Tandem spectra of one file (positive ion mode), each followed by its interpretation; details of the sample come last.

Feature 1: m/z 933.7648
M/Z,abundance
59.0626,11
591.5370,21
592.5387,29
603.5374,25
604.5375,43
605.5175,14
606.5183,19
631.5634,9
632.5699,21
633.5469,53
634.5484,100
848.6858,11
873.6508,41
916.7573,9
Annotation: Composition C59H101N2O6+; not identified further. Another ion of the same compound would help confirm this. RT = 9.9 min

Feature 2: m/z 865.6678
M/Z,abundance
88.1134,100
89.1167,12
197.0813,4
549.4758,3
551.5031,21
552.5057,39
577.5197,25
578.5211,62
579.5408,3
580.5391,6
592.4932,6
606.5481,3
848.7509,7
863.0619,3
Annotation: Ion formula probably C53H94KO6+. Another ion of the same compound would help confirm this. RT = 10.1 min.
Fragment ions: 197.0813 C10H13O4+; 551.5031 C35H67O4+; 577.5197 C37H69O4+; 578.5211 C39H71K+•

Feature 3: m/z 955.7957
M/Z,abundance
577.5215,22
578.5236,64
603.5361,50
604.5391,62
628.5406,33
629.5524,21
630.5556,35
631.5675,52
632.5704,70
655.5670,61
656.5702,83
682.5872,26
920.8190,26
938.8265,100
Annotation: Composition C58H108NaO8+; not identified further. Another ion of the same compound would help confirm this. RT = 10.7 min.
Fragment ions: 577.5215 C37H69O4+; 603.5361 C39H71O4+; 629.5524 C41H73O4+; 631.5675 C41H75O4+; 682.5872 C43H79NaO4+•

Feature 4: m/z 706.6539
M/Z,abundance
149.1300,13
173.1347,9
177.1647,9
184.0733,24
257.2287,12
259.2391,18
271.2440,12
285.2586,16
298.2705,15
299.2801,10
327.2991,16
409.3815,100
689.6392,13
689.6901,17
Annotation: Unknown. RT = 9.9 min

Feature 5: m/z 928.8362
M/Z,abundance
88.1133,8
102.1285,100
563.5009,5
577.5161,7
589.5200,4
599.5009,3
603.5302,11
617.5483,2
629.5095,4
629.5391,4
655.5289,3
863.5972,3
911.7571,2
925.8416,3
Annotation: Composition C59H110NO6+; not identified further. A better scan would help confirm this. RT = 10.0 min

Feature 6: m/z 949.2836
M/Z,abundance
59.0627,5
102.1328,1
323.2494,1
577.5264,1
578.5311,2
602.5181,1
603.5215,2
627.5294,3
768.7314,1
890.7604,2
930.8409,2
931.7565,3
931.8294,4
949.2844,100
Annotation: No confident match or formula. RT = 9.4 min

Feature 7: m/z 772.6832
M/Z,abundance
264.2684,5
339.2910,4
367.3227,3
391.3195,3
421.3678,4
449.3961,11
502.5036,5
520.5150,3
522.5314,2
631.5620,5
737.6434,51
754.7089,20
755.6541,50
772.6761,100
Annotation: Mass differences fit NH3 to 755.6541, H2O + NH3 to 737.6434. RT = 9.2 min

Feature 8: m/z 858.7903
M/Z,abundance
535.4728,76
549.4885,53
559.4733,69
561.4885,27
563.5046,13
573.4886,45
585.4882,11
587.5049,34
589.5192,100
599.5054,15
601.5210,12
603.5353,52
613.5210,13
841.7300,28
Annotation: Ion formula probably C55H104NO5+. RT = 10.2 min.
Fragment ions: 535.4728 C34H63O4+; 549.4885 C35H65O4+; 559.4733 C36H63O4+; 561.4885 C36H65O4+; 563.5046 C36H67O4+; 573.4886 C37H65O4+; 587.5049 C38H67O4+; 589.5192 C38H69O4+; 601.5210 C39H69O4+; 603.5353 C39H71O4+

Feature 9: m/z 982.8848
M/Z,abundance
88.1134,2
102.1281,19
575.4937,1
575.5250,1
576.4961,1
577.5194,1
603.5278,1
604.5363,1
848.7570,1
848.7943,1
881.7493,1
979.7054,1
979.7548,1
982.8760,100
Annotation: Ion formula probably C63H116NO6+. RT = 10.3 min.
Fragment ions: 575.5250 C34H71O6+; 576.4961 C36H66NO4+; 577.5194 C37H69O4+; 982.8760 C63H116NO6+ precursor

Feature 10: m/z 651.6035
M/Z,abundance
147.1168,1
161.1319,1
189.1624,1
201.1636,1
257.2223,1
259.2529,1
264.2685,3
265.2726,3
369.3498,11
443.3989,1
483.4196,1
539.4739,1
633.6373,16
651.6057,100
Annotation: Ion formula probably C43H80NaO2+. Another ion of the same compound would help confirm this. RT = 9.2 min

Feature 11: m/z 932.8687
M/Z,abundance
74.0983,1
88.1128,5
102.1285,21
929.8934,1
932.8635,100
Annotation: Ion formula probably C59H114NO6+. RT = 10.4 min

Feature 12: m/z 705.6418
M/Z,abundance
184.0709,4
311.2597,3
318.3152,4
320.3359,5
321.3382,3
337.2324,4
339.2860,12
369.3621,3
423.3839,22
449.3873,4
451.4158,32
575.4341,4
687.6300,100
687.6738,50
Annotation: Ion formula probably C45H85O5+. RT = 9.3 min.
Fragment ions: 423.3839 C27H51O3+; 451.4158 C29H55O3+; 687.6300 C45H83O4+ loss of H2O

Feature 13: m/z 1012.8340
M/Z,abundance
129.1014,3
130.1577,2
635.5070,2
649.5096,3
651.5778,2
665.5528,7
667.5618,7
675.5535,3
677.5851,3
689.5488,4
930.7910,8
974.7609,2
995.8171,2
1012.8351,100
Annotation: Ion formula probably C66H110NO6+. RT = 10.4 min.
Fragment ions: 649.5096 C42H67NO4+•; 665.5528 C44H73O4+; 675.5535 C42H75O6+; 677.5851 C46H77O3+; 689.5488 C46H73O4+; 930.7910 C61H104NO5+ loss of C5H6O; 1012.8351 C66H110NO6+ precursor

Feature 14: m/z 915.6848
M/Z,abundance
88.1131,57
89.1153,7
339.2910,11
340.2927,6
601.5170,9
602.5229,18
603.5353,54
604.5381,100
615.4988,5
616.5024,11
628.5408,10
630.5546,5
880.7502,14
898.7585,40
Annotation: Composition C57H96KO6+; not identified further. Another ion of the same compound would help confirm this. RT = 10.0 min

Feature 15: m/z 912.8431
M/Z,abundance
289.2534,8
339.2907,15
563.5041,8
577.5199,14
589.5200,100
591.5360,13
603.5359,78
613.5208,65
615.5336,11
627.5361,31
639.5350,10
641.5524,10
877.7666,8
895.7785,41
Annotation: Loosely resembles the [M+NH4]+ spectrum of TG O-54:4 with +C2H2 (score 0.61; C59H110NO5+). RT = 10.4 min

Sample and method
Organism or sample type: Homo sapiens
Run details: genotype: GCKR knockdown (shRNA); strain: HuH-7_Lok; medium: delipidated serum DMEM; material: HuH-7_Lok liver cell line cells; treatment: BSA-oleate; dose: 200 µM oleate for 24 h
Dataset: Metabolomics Workbench ST000679 - GNPS - Functional genomics study on Non Alcoholic fatty liver disease (NAFLD) - part II
Repository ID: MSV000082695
